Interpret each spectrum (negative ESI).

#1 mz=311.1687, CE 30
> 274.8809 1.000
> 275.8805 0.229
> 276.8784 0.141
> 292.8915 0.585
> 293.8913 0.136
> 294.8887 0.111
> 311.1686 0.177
Likely formula C17H28O3S ([M-H]-, ion C17H27O3S-). Some main peaks are unassigned, so the spectrum may be mixed. The spectrum may be mixed. Retention time: 0.5 min.

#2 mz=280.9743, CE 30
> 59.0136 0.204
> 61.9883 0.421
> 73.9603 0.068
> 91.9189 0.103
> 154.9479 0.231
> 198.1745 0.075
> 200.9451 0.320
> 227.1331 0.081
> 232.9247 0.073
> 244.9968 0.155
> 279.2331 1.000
Mass differences fit HCl to 244.9968. Small ions: 59.0136 C2H3O2-. Retention time: 0.5 min.

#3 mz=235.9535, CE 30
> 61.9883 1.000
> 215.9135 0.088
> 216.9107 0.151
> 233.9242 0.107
Reads as inorganic or metal-containing ion. Retention time: 0.5 min.

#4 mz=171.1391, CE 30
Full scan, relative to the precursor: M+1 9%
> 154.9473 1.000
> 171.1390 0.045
Likely formula C10H20O2 ([M-H]-, ion C10H19O2-). Some main peaks are unassigned, so the spectrum may be mixed. Retention time: 0.5 min.

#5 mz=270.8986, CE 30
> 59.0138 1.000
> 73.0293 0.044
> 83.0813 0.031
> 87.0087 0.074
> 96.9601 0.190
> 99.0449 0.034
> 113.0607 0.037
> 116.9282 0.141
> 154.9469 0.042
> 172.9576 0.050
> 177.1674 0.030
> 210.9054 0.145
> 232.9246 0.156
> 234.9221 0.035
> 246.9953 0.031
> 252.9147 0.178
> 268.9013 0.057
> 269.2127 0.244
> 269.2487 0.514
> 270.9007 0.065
Small ions: 59.0138 C2H3O2-. Retention time: 0.5 min.

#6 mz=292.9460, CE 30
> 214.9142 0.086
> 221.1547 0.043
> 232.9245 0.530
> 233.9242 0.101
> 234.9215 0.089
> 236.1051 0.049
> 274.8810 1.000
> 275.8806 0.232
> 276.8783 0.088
Reads as inorganic or metal-containing ion. The spectrum may be mixed. Retention time: 0.5 min.

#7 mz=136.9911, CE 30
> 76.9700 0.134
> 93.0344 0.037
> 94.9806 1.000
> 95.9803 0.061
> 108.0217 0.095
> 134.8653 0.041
Reads as inorganic or metal-containing ion. The spectrum may be mixed. Retention time: 0.5 min.

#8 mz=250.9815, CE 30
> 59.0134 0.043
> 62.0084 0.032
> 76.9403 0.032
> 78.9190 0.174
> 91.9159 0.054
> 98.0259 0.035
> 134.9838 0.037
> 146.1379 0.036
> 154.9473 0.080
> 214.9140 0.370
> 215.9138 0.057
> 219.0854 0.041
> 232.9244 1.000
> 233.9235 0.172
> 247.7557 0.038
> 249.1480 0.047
Reads as inorganic or metal-containing ion. Retention time: 0.5 min.

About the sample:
Organism: Homo sapiens
Instrument: Thermo Q Exactive Orbitrap
This injection: material: blood serum; clinical group: healthy control; chromatography: Reversed phase; ACQUITY UPLC BEH C18 (50 x 2.1 mm, 1.7 µm); sample source: Blood serum; treatment: C
Dataset: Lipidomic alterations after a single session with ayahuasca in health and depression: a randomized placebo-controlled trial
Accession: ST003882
